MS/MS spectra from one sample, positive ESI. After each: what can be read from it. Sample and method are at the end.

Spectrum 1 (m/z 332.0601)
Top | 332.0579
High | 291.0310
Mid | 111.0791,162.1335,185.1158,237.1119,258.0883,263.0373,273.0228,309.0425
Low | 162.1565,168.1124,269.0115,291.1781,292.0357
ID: Ranked ion formulas (unconfirmed): C16H17Cl2NNaO+ (score 0.09, explains 63%). Observed at 339 s.

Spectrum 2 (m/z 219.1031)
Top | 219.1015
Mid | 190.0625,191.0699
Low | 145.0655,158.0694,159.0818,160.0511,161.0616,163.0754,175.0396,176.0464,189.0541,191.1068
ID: Precursor loses C2H4 to 191.0699. Composition C13H15O3+; not identified further. This ion alone may not settle the call. Observed at 338 s.

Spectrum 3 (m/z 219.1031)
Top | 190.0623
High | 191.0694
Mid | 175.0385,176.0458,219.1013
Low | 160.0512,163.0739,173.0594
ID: Precursor loses C2H4 to 191.0694. Assigned ions: 191.0694 C11H11O3+, 175.0385 C10H7O3+. Composition C13H15O3+; not identified further. Observed at 336 s.

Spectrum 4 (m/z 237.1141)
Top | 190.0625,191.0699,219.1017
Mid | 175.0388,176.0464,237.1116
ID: Precursor loses H2O to 219.1017, C2H6O to 191.0699. Fragments: 191.0699 C11H11O3+, 175.0388 C10H7O3+. Likely formula C13H16O4 ([M+H]+, ion C13H17O4+). Observed at 338 s.

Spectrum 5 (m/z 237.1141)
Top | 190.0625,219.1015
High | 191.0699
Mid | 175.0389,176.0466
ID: Precursor loses H2O to 219.1015, C2H6O to 191.0699. Likely formula C13H16O4 ([M+H]+, ion C13H17O4+). Observed at 340 s.

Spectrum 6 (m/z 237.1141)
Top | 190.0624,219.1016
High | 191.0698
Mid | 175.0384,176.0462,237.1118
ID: Precursor loses H2O to 219.1016, C2H6O to 191.0698. Peaks explained: 191.0698 C11H11O3+, 175.0384 C10H7O3+. Likely formula C13H16O4 ([M+H]+, ion C13H17O4+). Observed at 335 s.

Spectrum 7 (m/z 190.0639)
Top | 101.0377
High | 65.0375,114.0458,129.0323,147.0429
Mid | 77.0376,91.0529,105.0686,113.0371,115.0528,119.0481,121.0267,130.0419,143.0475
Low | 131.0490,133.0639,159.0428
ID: By mass alone: 65.0375 C5H5+. Ranked ion formulas (unconfirmed): C7H13NO3P+ (score 0.36, explains 90%); C8H13ClNO2+ (score 0.14, explains 64%). Observed at 339 s.

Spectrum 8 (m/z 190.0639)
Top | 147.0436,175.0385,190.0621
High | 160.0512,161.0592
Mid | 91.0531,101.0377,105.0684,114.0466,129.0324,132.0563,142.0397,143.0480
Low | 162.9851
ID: Probably not a sample metabolite as such: calcium adduct ion, CaC5H14N2O3+. Confidence 0.61. Observed at 339 s.

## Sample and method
Organism or sample type: Aspergillus parvulus
Acquired on: 6545 Q-TOF LC/MS
Sample metadata: medium: potato dextrose agar; strain: IBT 22039; setting: agar plate screening
Data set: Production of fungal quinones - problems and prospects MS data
Keywords: Penicillium, quinones, toluquinone, terreic acid, anthraquinones
